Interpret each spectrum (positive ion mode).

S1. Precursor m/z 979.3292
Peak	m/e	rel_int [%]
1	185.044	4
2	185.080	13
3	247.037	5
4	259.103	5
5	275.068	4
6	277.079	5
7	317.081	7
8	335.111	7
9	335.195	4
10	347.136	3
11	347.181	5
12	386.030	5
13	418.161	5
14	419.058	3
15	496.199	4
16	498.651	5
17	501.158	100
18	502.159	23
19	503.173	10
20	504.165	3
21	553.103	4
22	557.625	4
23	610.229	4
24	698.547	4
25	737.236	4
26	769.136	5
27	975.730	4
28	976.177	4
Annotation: Ion formula C40H60NaO26+; adduct and structure open. A better scan would help confirm this. (p = 0.90). tR 131 s.
Assigned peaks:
335.195 C21H28NaO2+
277.079 C16H14NaO3+
259.103 C8H19O9+
185.080 C9H13O4+
185.044 C8H9O5+

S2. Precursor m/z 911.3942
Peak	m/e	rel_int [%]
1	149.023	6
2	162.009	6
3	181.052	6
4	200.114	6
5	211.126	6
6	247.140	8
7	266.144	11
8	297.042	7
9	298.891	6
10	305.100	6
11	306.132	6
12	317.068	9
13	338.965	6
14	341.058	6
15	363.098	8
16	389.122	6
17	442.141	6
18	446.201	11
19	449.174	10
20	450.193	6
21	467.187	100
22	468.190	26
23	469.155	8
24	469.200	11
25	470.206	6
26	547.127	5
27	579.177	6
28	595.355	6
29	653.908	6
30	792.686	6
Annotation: [2M+Na]+ of C21H32O10; a weak lead is dihydrophaseic acid 4-O-glucoside, CC(C=CC1(O)C2(C)COC1(C)CC(OC1OC(CO)C(O)C(O)C1O)C2)=CC(=O)O or something close to it. This ion alone may not settle the call. (p = 0.61). tR 148 s.
Assigned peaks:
317.068 C9H17O12+
149.023 C8H5O3+

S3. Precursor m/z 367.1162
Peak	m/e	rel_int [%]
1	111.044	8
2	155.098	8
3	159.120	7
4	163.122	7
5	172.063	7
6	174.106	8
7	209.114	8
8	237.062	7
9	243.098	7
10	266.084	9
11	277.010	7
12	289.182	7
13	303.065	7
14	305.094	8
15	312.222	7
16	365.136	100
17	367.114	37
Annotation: Ion formula C19H20NaO6+; adduct and structure open. This ion alone may not settle the call. tR 160 s.

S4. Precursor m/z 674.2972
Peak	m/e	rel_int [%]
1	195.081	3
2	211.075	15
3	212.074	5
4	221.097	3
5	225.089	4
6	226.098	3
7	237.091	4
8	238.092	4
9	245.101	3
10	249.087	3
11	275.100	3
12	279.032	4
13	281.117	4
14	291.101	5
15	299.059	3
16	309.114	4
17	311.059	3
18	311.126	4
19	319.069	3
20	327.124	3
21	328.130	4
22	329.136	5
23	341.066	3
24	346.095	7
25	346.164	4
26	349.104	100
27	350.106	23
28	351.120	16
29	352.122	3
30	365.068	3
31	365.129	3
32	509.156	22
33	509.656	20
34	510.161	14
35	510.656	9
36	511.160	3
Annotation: Ion formula probably C38H44NO10+. This ion alone may not settle the call. (p = 0.57). tR 179 s.
Assigned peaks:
351.120 C21H19O5+
349.104 C21H17O5+
329.136 C19H21O5+
328.130 C22H18NO2+
291.101 C19H15O3+
279.032 C9H11O10+
238.092 C8H16NO7+
225.089 C15H13O2+
212.074 C6H14NO7+
211.075 C14H11O2+

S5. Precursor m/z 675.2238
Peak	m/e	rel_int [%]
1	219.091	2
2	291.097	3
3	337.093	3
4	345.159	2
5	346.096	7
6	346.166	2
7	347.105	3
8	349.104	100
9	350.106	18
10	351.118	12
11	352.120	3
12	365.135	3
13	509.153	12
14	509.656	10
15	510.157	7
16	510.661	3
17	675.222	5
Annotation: Ion formula probably C38H36NaO10+. (p = 0.83). tR 180 s.

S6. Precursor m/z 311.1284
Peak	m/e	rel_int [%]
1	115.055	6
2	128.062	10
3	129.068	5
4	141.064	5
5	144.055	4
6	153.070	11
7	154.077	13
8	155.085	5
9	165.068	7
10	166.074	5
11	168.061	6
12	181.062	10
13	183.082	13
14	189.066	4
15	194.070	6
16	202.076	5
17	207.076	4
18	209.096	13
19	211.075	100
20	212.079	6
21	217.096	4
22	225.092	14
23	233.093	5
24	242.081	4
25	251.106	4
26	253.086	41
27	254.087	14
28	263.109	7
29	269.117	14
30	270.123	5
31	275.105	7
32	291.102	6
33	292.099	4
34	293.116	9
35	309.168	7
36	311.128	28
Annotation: Ion C19H19O4+, likely [M+H]+ of C19H18O4; structure open. (p = 0.72). tR 187 s.
Assigned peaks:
311.128 C19H19O4+ precursor
293.116 C19H17O3+ loss of H2O
275.105 C19H15O2+ loss of 2 H2O
269.117 C17H17O3+ loss of C2H2O
253.086 C16H13O3+ loss of C3H6O
251.106 C17H15O2+ loss of C2H4O2
233.093 C17H13O+ loss of C2H6O3
225.092 C15H13O2+ loss of C4H6O2
211.075 C14H11O2+ loss of C5H8O2
209.096 C15H13O+ loss of C4H6O3
181.062 C13H9O+ loss of C6H10O3
165.068 C13H9+ loss of C6H10O4
155.085 C12H11+ loss of C7H8O4
153.070 C12H9+ loss of C7H10O4
115.055 C9H7+ loss of C10H12O4

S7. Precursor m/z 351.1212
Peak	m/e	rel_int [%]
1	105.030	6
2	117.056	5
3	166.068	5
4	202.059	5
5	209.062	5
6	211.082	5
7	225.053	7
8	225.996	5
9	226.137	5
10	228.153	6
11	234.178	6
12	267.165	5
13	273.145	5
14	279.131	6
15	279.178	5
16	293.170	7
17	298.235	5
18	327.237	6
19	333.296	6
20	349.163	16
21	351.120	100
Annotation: Ion formula C19H20NaO5+; adduct and structure open. This ion alone may not settle the call. tR 187 s.

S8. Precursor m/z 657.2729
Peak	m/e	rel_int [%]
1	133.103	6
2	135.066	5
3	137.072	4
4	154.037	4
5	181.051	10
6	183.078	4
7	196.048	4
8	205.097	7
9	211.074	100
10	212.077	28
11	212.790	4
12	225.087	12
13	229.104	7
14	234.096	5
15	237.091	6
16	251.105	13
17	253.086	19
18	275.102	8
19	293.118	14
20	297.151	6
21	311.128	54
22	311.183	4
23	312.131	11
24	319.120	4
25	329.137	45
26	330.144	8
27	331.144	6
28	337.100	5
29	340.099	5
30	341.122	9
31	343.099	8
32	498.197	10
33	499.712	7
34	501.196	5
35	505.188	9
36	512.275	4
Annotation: Ion formula probably C38H41O10+. (p = 0.83). tR 188 s.
Assigned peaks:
505.188 C29H29O8+ loss of C9H12O2
343.099 C15H19O9+
341.122 C16H21O8+
329.137 C19H21O5+
311.183 C17H27O5+
297.151 C12H25O8+
253.086 C16H13O3+
251.105 C17H15O2+
237.091 C16H13O2+
229.104 C11H17O5+
225.087 C15H13O2+
211.074 C14H11O2+
183.078 C13H11O+
135.066 C5H11O4+

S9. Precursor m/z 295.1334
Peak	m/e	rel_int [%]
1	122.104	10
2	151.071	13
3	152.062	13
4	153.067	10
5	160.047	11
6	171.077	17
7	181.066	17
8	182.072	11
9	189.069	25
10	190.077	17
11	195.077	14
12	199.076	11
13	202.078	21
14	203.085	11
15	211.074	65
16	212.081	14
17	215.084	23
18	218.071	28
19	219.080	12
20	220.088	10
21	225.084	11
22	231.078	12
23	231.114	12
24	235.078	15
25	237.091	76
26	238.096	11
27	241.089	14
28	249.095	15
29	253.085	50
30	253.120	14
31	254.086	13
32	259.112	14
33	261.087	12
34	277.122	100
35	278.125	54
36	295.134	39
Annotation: Ion formula probably C19H19O3+. (p = 0.83). tR 216 s.
Chance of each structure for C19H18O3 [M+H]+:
O=C1C=CCCc2ccc(O)c(c2)-c2cc(ccc2O)CC1 (14%)
other (86%)
Assigned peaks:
295.134 C19H19O3+ precursor
277.122 C19H17O2+ loss of H2O
261.087 C18H13O2+ loss of CH6O
259.112 C19H15O+ loss of 2 H2O
253.120 C17H17O2+ loss of C2H2O
253.085 C16H13O3+ loss of C3H6
237.091 C16H13O2+ loss of C3H6O
231.114 C18H15+ loss of CH2O2 + H2O
231.078 C17H11O+ loss of C2H8O2
219.080 C16H11O+ loss of C3H8O2
215.084 C17H11+ loss of C2H8O3
211.074 C14H11O2+ loss of C5H8O
203.085 C16H11+ loss of C3H8O3
199.076 C13H11O2+ loss of C6H8O
189.069 C15H9+ loss of C4H10O3
181.066 C13H9O+ loss of C6H10O2
153.067 C12H9+ loss of C7H10O3

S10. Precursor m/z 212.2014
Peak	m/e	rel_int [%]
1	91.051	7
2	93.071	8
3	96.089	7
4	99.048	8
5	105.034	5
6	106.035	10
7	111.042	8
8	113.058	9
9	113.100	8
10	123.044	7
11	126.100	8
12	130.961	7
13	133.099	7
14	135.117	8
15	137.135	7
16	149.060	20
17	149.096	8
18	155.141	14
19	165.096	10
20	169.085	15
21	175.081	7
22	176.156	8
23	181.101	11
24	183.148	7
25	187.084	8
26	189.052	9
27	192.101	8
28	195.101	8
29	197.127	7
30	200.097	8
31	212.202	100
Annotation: Ion formula probably C13H26NO+. tR 235 s.

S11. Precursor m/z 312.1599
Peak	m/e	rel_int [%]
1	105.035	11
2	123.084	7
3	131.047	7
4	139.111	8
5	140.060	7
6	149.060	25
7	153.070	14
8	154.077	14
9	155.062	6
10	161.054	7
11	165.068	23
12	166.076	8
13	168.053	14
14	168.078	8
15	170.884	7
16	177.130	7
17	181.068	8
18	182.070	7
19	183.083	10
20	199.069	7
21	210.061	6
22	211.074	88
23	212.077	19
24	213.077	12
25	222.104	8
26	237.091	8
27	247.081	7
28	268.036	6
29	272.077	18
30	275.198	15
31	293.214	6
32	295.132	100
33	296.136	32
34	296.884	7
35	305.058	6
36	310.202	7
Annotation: Ion formula probably C19H22NO3+. (p = 0.86). tR 270 s.
Assigned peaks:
295.132 C19H19O3+ loss of NH3
237.091 C16H13O2+ loss of C3H9NO
211.074 C14H11O2+ loss of C5H11NO
165.068 C13H9+ loss of C6H13NO3
153.070 C12H9+ loss of C7H13NO3
149.060 C9H9O2+ loss of C10H13NO
139.111 C9H15O+ loss of C10H7NO2
131.047 C9H7O+ loss of C10H15NO2
105.035 C7H5O+

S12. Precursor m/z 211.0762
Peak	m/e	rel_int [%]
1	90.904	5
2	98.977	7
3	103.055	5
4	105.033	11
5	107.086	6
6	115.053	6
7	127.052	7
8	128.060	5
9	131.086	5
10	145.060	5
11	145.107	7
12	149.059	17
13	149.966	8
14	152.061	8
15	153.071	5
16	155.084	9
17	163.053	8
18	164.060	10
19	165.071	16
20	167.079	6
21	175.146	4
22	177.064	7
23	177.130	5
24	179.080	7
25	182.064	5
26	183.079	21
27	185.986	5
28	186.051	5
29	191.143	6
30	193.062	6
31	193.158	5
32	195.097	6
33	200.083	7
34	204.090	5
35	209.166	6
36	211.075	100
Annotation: Ion formula probably C14H11O2+. tR 271 s.

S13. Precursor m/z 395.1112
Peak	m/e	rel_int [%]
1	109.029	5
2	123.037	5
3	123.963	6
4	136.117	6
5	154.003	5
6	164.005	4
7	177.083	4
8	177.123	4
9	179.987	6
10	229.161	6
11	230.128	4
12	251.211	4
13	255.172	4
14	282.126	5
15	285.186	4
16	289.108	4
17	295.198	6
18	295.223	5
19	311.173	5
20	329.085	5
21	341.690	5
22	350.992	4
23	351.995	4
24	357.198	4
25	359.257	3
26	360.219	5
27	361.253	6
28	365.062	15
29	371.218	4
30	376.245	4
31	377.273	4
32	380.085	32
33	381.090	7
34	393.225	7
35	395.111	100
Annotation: Ion formula probably C20H20NaO7+. tR 294 s.

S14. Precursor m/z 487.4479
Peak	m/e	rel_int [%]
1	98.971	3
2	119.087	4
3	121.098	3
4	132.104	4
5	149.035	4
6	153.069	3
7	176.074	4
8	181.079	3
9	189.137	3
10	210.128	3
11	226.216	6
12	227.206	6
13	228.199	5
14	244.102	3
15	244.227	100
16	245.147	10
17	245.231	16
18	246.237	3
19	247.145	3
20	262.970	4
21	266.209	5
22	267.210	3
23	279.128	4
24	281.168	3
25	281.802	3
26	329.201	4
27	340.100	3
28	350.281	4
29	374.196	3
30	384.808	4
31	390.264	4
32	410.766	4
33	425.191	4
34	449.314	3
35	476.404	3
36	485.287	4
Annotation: Ion formula C28H59N2O4+; adduct and structure open. A better scan would help confirm this. (p = 0.92). tR 316 s.
Assigned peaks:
266.209 C16H28NO2+
244.227 C14H30NO2+
226.216 C14H28NO+

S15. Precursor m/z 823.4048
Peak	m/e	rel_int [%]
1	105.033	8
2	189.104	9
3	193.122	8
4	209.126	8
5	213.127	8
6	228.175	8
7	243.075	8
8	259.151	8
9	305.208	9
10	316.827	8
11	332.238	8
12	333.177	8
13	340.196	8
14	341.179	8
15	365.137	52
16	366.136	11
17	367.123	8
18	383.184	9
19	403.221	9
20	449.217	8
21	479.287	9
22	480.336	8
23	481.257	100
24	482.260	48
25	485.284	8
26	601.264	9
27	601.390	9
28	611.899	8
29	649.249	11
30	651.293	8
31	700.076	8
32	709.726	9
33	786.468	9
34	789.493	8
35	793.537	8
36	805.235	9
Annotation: [2M+Na]+ of C20H32O8; a weak lead is (AA-BD)2 cylic, O=C1CCCCC(=O)OCCCCOC(=O)CCCCC(=O)OCCCCO1 or something close to it. This ion alone may not settle the call. (p = 0.56). tR 365 s.
Assigned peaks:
649.249 C30H42NaO14+ loss of C10H22O2
479.287 C23H43O10+
341.179 C14H29O9+
333.177 C21H26NaO2+
213.127 C15H17O+
193.122 C12H17O2+
105.033 C7H5O+

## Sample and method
Source: Homo sapiens
MS platform: maXis
Preparation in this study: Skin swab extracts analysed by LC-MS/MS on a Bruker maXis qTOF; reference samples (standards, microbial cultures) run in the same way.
Material: skin swab
Study: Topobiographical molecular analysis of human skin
